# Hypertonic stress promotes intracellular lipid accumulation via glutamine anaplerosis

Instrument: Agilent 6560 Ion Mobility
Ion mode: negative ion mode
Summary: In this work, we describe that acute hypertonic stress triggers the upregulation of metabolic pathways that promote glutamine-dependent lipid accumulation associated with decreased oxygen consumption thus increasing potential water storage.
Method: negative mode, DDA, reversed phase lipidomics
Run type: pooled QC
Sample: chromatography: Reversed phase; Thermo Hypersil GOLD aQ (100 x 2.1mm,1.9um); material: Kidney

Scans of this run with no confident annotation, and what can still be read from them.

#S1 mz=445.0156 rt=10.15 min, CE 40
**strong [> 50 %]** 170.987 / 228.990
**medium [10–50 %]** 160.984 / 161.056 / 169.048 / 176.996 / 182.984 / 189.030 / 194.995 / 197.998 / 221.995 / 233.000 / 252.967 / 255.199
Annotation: Tentative formulas, best first: C10H15N4O12P2-, score 0.17. The spectrum may be mixed.

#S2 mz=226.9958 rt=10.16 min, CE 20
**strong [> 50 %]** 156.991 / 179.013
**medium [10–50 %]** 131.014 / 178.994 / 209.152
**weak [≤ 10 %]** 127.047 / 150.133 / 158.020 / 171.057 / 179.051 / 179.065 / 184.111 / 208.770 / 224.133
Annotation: Tentative composition C8H7N2O2S2-. This scan alone may not settle the call.

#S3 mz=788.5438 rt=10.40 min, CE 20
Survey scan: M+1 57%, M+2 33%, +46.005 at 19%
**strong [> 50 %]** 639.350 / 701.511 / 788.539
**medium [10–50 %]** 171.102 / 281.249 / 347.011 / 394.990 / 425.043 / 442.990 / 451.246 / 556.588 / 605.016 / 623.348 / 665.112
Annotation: Tentative composition C42H79NO10P-.

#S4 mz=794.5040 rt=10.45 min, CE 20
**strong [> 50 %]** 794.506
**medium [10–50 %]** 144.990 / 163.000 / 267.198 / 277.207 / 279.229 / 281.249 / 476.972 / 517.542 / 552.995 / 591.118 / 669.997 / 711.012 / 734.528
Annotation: Tentative composition C44H74O10P-. The selected precursor is its M+1 isotope peak. The spectrum may be mixed.

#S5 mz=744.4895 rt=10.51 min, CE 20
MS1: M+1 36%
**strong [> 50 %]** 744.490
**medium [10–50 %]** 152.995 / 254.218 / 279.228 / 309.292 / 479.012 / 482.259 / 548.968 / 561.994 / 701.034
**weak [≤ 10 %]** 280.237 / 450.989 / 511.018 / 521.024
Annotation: Tentative composition C40H72O10P-. The selected precursor is its M+1 isotope peak.

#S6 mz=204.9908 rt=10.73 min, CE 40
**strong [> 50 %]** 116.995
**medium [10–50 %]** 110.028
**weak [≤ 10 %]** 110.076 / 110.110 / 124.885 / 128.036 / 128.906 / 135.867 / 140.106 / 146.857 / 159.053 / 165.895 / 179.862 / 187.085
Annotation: Tentative formulas, best first: C6H6O6P-, score 0.26.

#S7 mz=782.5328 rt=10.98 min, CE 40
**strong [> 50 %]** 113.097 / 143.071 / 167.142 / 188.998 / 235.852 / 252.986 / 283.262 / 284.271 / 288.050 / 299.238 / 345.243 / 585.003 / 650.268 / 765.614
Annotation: No annotation. The spectrum may be mixed.

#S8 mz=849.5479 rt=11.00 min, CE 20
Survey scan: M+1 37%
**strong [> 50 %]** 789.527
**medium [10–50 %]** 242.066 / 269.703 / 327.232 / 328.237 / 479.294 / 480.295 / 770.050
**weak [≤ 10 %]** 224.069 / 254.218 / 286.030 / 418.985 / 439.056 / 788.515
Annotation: A weak lead: PC 38:7, C46H78NO8P, [M+HCOO]-. The selected precursor is its M+1 isotope peak.

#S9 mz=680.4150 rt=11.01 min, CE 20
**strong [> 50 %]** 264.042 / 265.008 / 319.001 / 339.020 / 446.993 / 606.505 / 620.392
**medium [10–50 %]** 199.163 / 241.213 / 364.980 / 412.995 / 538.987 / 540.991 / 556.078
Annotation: Tentative composition C33H63NO11P-. The spectrum may be mixed.

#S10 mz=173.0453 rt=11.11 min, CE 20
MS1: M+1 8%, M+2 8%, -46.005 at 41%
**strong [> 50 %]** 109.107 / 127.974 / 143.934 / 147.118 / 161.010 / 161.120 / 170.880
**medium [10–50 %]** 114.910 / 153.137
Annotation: Tentative composition C7H9O5-. Much of the strong signal is not assigned to this ion.

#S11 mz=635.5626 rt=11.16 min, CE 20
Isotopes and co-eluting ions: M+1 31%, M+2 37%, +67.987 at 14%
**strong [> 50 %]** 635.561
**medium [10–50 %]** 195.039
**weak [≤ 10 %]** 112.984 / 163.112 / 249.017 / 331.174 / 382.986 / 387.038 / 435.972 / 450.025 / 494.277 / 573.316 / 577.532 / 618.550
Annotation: Tentative composition C40H75O5-. This scan alone may not settle the call.

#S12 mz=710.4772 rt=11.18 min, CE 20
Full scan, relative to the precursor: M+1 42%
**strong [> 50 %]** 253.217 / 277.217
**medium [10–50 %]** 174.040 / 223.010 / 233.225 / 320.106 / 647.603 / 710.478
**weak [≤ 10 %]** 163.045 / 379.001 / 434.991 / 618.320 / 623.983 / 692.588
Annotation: Likely the lipid PE 34:4 (C39H70NO8P, [M-H]-).
Assigned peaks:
- 174.040 C6H8NO5-
- 253.217 C16H29O2-
- 277.217 C18H29O2-
- 710.478 precursor

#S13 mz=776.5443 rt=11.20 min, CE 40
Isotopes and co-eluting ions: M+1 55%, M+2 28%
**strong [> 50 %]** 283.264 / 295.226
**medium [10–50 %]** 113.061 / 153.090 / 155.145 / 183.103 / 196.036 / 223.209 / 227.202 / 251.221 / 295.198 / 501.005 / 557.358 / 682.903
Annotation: Tentative composition C41H79NO10P-.

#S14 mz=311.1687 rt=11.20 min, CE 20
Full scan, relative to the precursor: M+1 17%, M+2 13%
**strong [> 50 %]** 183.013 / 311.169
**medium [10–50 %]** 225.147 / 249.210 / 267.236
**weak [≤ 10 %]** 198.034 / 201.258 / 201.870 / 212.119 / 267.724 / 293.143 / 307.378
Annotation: Likely formula C17H28O3S ([M-H]-, ion C17H27O3S-). This scan alone may not settle the call.
Assigned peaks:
- 183.013 C8H7O3S- (C9H20 lost)
- 311.169 precursor
Ranked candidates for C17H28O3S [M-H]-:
- C11-LAS, CCCCCCC(CCCC)c1ccc(S(=O)(=O)O)cc1 0.11
- 4-undecan-4-ylbenzenesulfonic acid, CCCCCCCC(CCC)c1ccc(S(=O)(=O)O)cc1 (in silico) 0.03
- 4-undecan-3-ylbenzenesulfonic acid, CCCCCCCCC(CC)c1ccc(S(=O)(=O)O)cc1 0.03
- not listed 0.83

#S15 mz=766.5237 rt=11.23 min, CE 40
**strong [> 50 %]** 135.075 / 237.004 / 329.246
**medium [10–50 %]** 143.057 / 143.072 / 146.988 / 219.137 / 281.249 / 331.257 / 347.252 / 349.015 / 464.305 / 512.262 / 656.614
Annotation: Tentative composition C39H77NO11P-.

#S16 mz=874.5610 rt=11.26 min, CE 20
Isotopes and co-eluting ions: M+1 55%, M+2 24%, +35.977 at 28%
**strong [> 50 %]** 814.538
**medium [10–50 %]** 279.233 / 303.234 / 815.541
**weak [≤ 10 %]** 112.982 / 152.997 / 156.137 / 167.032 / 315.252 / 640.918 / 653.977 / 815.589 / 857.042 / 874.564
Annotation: A weak lead: PE 42:8, C47H78NO8P, [M+CH3COO]-.
Assigned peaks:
- 279.233 C18H31O2-
- 315.252 C18H35O4-
- 814.538 C47H77NO8P- (C2H4O2 lost)
- 874.564 precursor

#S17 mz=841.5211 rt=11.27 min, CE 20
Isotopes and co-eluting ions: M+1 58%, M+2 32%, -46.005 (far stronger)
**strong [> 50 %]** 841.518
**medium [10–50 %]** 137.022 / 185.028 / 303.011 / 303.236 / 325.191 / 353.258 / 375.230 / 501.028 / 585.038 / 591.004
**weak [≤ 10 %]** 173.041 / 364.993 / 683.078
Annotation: The ion is C45H78O12P-. Another ion of the same compound would help confirm this.

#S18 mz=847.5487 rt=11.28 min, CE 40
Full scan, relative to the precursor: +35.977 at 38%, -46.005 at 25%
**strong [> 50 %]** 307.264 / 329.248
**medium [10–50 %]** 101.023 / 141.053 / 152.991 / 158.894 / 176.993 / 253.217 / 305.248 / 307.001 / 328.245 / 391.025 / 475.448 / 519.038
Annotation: Tentative composition C48H80O10P-.

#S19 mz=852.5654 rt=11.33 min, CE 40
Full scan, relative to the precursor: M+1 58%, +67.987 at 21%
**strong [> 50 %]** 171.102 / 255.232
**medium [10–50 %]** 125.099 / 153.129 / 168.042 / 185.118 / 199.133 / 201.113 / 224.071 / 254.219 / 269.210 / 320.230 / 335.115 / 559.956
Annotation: Unassigned.

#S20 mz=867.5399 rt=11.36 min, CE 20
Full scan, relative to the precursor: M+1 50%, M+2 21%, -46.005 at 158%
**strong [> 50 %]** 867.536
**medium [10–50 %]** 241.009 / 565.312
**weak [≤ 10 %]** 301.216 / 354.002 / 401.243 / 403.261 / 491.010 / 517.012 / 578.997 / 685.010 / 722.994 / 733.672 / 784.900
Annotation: Tentative composition C47H80O12P-. Another ion of the same compound would help confirm this.

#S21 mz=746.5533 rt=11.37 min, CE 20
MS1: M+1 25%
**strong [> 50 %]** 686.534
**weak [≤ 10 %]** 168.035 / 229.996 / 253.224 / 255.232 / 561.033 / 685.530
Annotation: Likely the lipid SM 34:2;O2 (C39H77N2O6P, [M+HCOO]-). The selected precursor is its M+1 isotope peak.

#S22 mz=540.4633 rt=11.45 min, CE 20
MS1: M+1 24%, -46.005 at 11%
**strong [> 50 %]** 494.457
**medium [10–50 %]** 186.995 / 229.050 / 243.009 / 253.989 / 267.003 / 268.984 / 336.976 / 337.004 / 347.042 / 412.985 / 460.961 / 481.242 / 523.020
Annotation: Tentative composition C32H62NO5-. Much of the strong signal is not assigned to this ion.

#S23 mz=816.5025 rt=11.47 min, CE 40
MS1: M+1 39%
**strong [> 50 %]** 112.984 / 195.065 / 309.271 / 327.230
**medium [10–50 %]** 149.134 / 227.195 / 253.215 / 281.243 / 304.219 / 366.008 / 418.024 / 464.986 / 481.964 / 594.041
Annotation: Tentative composition C42H75NO12P-.

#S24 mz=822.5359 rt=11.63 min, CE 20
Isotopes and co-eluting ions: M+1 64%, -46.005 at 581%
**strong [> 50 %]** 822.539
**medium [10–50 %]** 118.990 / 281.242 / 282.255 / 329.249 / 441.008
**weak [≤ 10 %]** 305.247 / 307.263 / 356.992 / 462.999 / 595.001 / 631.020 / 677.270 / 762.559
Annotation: Tentative composition C46H78O10P-. The selected precursor is its M+1 isotope peak.

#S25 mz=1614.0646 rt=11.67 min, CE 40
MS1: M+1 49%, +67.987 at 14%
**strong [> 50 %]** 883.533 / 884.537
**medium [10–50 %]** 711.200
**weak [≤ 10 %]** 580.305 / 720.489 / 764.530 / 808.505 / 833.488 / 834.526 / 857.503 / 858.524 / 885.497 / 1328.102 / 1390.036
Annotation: Tentative composition C91H155O19P2-. Much of the strong signal is not assigned to this ion.

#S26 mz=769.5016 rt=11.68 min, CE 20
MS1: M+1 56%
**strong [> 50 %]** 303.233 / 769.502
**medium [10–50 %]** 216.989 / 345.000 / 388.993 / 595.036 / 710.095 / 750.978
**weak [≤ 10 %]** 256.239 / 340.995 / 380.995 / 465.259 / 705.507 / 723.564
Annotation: Likely formula C42H75O10P ([M-H]-, ion C42H74O10P-).

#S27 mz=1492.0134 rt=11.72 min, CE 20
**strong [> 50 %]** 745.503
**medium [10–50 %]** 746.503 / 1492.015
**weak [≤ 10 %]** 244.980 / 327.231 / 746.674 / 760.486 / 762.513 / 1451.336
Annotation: The ion is C80H149O20P2-. Another ion of the same compound would help confirm this. Much of the strong signal is not assigned to this ion.

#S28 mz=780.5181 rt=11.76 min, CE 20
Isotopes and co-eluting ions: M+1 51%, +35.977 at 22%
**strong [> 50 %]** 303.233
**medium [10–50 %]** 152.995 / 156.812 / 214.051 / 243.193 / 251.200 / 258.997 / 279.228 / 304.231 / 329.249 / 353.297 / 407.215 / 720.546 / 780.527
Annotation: Tentative composition C43H75NO9P-.

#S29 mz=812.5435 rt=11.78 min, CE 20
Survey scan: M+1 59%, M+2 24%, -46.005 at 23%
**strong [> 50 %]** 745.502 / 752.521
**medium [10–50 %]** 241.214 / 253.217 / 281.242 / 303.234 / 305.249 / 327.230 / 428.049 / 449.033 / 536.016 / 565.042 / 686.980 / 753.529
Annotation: Tentative composition C44H79NO10P-. Class: Glycerophospholipids.
Assigned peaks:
- 253.217 C16H29O2-
- 305.249 C20H33O2-
- 327.230 C15H36O5P-
- 745.502 C40H74O10P- (C4H5N lost)
- 752.521 C42H75NO8P- (C2H4O2 lost)
- 753.529 C42H76NO8P-•
